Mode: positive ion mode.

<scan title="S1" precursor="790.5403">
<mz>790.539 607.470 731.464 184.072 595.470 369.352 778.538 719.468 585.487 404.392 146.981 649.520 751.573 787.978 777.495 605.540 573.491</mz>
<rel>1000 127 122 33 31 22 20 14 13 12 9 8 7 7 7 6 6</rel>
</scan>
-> Tentative composition C43H78NNaO8P+. This ion alone may not settle the call. Confidence 0.69. tR 366 s.
Peak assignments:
  790.539 precursor
  731.464 C40H69NaO8P+
  719.468 C39H69NaO8P+
  573.491 C37H65O4+
  404.392 C27H50NO+
  146.981 C2H5NaO4P+

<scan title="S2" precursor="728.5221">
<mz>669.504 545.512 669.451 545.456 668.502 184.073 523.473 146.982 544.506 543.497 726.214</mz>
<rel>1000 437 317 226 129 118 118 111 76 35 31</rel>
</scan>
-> Likely the lipid PC 30:0 (C38H76NO8P, [M+Na]+). This ion alone may not settle the call. Confidence 0.73. tR 368 s.
Peak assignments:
  669.451 C35H67NaO8P+
  545.512 C33H69O5+
  146.982 C2H5NaO4P+

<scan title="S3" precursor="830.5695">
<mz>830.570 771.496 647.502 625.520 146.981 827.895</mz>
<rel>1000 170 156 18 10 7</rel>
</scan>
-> Ion C46H82NNaO8P+, likely [M+Na]+ of C46H82NO8P; structure open. Likely class: Glycerophospholipids. Confidence 0.75. tR 389 s.
Peak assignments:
  830.570 precursor
  771.496 C43H73NaO8P+
  146.981 C2H5NaO4P+

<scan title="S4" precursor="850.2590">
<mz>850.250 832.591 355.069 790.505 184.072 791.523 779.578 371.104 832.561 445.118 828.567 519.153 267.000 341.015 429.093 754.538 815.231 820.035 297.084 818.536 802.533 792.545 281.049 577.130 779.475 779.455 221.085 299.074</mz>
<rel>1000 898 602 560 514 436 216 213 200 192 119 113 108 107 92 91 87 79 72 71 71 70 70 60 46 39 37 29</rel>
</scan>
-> Reads as siloxane background ion. A better scan would help confirm this. Confidence 0.92. tR 375 s.

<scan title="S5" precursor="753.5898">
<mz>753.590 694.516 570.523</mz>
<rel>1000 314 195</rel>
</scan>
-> Likely the lipid SM 36:1;O2 (C41H83N2O6P, [M+Na]+). Confidence 0.90. tR 398 s.
Peak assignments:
  753.590 precursor
  694.516 C38H74NNaO6P+

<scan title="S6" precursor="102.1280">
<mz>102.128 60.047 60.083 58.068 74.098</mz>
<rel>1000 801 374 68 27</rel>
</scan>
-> Tentative composition C6H16N+. tR 373 s.

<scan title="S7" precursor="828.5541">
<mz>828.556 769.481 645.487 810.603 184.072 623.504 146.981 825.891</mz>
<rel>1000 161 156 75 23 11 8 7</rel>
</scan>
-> Ion C46H80NNaO8P+, likely [M+Na]+ of C46H80NO8P; structure open. Confidence 0.87. tR 367 s.
Peak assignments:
  828.556 precursor
  769.481 C43H71NaO8P+
  146.981 C2H5NaO4P+

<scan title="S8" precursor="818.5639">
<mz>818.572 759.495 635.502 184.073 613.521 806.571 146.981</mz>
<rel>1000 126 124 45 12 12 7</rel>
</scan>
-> Tentative composition C45H82NNaO8P+. tR 400 s.
Peak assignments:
  818.572 precursor
  759.495 C42H73NaO8P+
  146.981 C2H5NaO4P+

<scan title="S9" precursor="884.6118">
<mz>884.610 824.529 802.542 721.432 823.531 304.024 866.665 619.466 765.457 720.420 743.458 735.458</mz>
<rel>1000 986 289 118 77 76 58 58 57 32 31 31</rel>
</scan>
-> A weak lead: Hex2Cer 34:1;O2, C46H87NO13, [M+Na]+. This ion alone may not settle the call. Confidence 0.60. tR 354 s.

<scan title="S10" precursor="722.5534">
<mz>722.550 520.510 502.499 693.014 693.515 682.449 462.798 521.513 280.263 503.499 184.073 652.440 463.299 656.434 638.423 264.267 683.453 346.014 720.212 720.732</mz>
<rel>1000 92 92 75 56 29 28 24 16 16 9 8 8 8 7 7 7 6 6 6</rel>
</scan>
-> Tentative composition C40H78NNaO6P+. This ion alone may not settle the call. Confidence 0.51. tR 358 s.
Peak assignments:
  722.550 precursor
  693.515 C39H75NaO6P+

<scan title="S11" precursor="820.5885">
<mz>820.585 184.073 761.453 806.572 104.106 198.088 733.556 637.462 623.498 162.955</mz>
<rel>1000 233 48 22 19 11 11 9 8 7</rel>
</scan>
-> Tentative composition C47H83NO8P+. Confidence 0.82. tR 377 s.
Peak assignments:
  820.585 precursor
  806.572 C46H81NO8P+
  198.088 C6H17NO4P+
  184.073 C5H15NO4P+
  104.106 C5H14NO+

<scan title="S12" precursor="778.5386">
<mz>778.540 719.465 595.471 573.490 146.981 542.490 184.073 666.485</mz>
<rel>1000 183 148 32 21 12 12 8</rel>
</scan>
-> Tentative composition C42H78NNaO8P+. Confidence 0.51. tR 366 s.
Peak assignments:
  778.540 precursor
  719.465 C39H69NaO8P+
  146.981 C2H5NaO4P+

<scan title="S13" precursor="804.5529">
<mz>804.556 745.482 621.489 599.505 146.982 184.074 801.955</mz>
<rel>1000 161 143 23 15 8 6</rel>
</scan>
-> Ion C44H80NNaO8P+, likely [M+Na]+ of C44H80NO8P; structure open. Confidence 0.74. tR 369 s.
Peak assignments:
  804.556 precursor
  745.482 C41H71NaO8P+
  146.982 C2H5NaO4P+

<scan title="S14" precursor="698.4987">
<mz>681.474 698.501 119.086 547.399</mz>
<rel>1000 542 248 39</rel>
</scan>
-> Tentative composition C42H68NO7+. Confidence 0.58. tR 372 s.
Peak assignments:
  698.501 precursor
  681.474 C42H65O7+
  119.086 C9H11+
Possible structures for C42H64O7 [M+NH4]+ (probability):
  CCCCCCCCCCCCCCCCCC(=O)OCC(O)C1OC(c2ccc(C)c(C)c2)OC2COC(c3ccc(C)c(C)c3)OC21, p=14%
  other, p=86%

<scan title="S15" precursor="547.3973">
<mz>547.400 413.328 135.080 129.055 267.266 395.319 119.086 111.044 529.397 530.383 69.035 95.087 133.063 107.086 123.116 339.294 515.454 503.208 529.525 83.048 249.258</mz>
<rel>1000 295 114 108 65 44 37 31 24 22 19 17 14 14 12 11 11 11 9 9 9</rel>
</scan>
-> Formula candidates: C33H55O6+ 0.22; C28H55N2O8+ 0.08. By mass alone: 119.086 C9H11+. tR 370 s.

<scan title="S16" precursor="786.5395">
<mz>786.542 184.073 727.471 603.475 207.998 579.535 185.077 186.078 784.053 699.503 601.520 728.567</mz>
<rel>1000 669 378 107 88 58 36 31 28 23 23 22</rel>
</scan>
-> Tentative composition C44H78NNaO7P+. A better scan would help confirm this. Confidence 0.69. tR 374 s.
Peak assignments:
  786.542 precursor
  727.471 C41H69NaO7P+
  207.998 C3H8NNaO6P+

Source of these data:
Run type: pooled QC
Title: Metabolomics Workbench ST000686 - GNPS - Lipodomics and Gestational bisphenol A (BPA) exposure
